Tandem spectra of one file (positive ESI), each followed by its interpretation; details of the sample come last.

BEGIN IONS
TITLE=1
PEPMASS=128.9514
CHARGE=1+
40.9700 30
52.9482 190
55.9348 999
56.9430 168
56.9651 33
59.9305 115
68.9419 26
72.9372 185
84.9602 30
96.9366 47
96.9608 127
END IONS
Reads as inorganic or metal-containing ion. Confidence 0.80.

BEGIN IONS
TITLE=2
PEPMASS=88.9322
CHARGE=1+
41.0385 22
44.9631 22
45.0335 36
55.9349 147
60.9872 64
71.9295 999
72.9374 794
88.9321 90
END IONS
Reads as inorganic or metal-containing ion. Confidence 0.80.

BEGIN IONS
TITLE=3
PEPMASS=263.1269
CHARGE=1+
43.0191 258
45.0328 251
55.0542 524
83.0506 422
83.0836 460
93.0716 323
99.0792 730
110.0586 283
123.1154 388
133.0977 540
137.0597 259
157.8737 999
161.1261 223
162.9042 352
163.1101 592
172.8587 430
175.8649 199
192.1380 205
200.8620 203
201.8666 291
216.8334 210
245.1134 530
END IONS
Low-mass fragments fit 137.0597 C8H9O2+, 55.0542 C4H7+, 45.0328 C2H5O+.

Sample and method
Sample origin: Homo sapiens
Instrument: 6545 Q-TOF LC/MS
Study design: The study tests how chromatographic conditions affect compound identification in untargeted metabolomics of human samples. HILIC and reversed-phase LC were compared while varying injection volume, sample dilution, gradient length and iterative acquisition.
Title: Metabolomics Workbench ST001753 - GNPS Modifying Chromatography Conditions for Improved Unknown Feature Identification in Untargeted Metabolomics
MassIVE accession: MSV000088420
